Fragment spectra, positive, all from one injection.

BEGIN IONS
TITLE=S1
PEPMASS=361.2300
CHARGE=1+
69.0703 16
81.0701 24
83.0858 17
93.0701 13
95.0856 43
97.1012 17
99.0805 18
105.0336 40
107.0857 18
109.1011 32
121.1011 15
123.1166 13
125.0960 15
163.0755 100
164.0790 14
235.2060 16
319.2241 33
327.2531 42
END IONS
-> Fragments with one fitting formula: 123.1166 C9H15+, 109.1011 C8H13+, 107.0857 C8H11+, 97.1012 C7H13+, 95.0856 C7H11+, 93.0701 C7H9+, 83.0858 C6H11+, 81.0701 C6H9+, 69.0703 C5H9+. Retention time: 249 s.

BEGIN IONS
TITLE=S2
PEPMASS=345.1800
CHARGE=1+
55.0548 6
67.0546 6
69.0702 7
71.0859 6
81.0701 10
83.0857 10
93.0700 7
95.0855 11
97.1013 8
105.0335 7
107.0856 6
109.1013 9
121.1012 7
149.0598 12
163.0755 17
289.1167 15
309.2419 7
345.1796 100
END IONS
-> [M+Na]+ of C15H31O5P; best candidate, uncertain: butyl 3-dibutoxyphosphorylpropanoate, CCCCOC(=O)CCP(=O)(OCCCC)OCCCC. Another ion of the same compound would help confirm this. Estimated probability 0.68. Retention time: 247 s.
Assigned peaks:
345.1796: C15H31NaO5P+ (precursor)
289.1167: C11H23NaO5P+
163.0755: C10H11O2+
149.0598: C9H9O2+
109.1013: C8H13+
107.0856: C8H11+
105.0335: C7H5O+
97.1013: C7H13+
95.0855: C7H11+
93.0700: C7H9+
83.0857: C6H11+
81.0701: C6H9+
71.0859: C5H11+
69.0702: C5H9+
67.0546: C5H7+
55.0548: C4H7+

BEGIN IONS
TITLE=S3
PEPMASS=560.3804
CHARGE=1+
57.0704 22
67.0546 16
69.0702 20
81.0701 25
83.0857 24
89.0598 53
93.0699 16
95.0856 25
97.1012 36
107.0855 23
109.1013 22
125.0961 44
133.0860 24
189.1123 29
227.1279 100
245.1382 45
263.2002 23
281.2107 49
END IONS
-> Likely formula C29H50O9 ([M+NH4]+, ion C29H54NO9+). This scan alone may not settle the call. Estimated probability 0.71. Retention time: 247 s.
Assigned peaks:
281.2107: C17H29O3+
263.2002: C17H27O2+
245.1382: C12H21O5+
227.1279: C12H19O4+
189.1123: C9H17O4+
133.0860: C6H13O3+
125.0961: C8H13O+
109.1013: C8H13+
107.0855: C8H11+
97.1012: C7H13+
95.0856: C7H11+
93.0699: C7H9+
89.0598: C4H9O2+
83.0857: C6H11+
81.0701: C6H9+
69.0702: C5H9+
67.0546: C5H7+
57.0704: C4H9+

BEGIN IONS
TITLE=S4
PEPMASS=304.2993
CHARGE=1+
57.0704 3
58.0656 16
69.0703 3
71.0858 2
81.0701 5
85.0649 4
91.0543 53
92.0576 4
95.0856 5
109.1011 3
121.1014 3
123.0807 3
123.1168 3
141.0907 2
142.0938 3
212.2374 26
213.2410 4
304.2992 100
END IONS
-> Likely Benzododecinium, CCCCCCCCCCCC[N+](C)(C)Cc1ccccc1 or a close isomer (C21H38N, [M]+). Estimated probability 0.87. Retention time: 246 s.
Assigned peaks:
304.2992: C21H38N+ (precursor)
212.2374: C14H30N+
123.1168: C9H15+
109.1011: C8H13+
95.0856: C7H11+
91.0543: C7H7+
81.0701: C6H9+
71.0858: C5H11+
69.0703: C5H9+
58.0656: C3H8N+
57.0704: C4H9+
Chance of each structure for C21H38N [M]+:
Benzododecinium, CCCCCCCCCCCC[N+](C)(C)Cc1ccccc1, p=50%
other, p=50%

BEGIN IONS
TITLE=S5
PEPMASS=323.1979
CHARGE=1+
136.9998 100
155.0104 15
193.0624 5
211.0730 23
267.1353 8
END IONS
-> Likely butyl 3-dibutoxyphosphorylpropanoate, CCCCOC(=O)CCP(=O)(OCCCC)OCCCC (C15H31O5P, [M+H]+). Class: Organic phosphonic acids and derivatives. Estimated probability 0.73. Retention time: 247 s.
Assigned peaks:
267.1353: C11H24O5P+
211.0730: C7H16O5P+
193.0624: C7H14O4P+
155.0104: C3H8O5P+
136.9998: C3H6O4P+
Chance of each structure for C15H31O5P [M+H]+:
butyl 3-dibutoxyphosphorylpropanoate, CCCCOC(=O)CCP(=O)(OCCCC)OCCCC, p=73%
other, p=27%

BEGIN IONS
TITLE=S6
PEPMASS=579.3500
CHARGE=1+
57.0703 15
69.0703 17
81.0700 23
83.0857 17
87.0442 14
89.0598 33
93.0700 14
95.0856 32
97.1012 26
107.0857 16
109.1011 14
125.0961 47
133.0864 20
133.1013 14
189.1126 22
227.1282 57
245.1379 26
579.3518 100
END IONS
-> Best ion formula, uncertain: C30H52NaO9+. Another ion of the same compound would help confirm this. Estimated probability 0.73. Retention time: 247 s.
Assigned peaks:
579.3518: C30H52NaO9+ (precursor)
245.1379: C12H21O5+
227.1282: C12H19O4+
189.1126: C9H17O4+
133.1013: C10H13+
133.0864: C6H13O3+
125.0961: C8H13O+
109.1011: C8H13+
107.0857: C8H11+
97.1012: C7H13+
95.0856: C7H11+
93.0700: C7H9+
89.0598: C4H9O2+
87.0442: C4H7O2+
83.0857: C6H11+
81.0700: C6H9+
69.0703: C5H9+
57.0703: C4H9+

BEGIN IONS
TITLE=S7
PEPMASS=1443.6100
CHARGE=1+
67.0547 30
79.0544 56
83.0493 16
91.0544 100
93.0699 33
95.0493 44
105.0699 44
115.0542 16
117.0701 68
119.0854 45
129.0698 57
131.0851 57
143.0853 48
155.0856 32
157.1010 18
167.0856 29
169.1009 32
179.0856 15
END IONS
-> Fragments with one fitting formula: 169.1009 C13H13+, 157.1010 C12H13+, 155.0856 C12H11+, 143.0853 C11H11+, 131.0851 C10H11+, 129.0698 C10H9+, 119.0854 C9H11+, 117.0701 C9H9+, 115.0542 C9H7+, 105.0699 C8H9+, 93.0699 C7H9+, 91.0544 C7H7+, 79.0544 C6H7+, 67.0547 C5H7+. Possible markers: 91.0544 (benzyl or tropylium). Retention time: 246 s.

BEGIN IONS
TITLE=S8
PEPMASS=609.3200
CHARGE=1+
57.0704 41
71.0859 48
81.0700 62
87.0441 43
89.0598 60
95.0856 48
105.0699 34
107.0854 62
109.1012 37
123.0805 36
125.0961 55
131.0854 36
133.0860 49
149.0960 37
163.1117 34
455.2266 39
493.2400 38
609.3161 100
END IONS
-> Fragments with one fitting formula: 131.0854 C10H11+, 109.1012 C8H13+, 107.0854 C8H11+, 105.0699 C8H9+, 95.0856 C7H11+, 89.0598 C4H9O2+, 87.0441 C4H7O2+, 81.0700 C6H9+, 71.0859 C5H11+, 57.0704 C4H9+. Possible markers: 89.0598 (polyethylene glycol unit). Tentative formulas, best first: C32H50O9P+ 0.16. Retention time: 247 s.

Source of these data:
Species: Homo sapiens
MS platform: Q Exactive
Time: day 7
Method: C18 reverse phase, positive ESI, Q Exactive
Extract: ethanol-water (9:1)
Material: arm skin swab
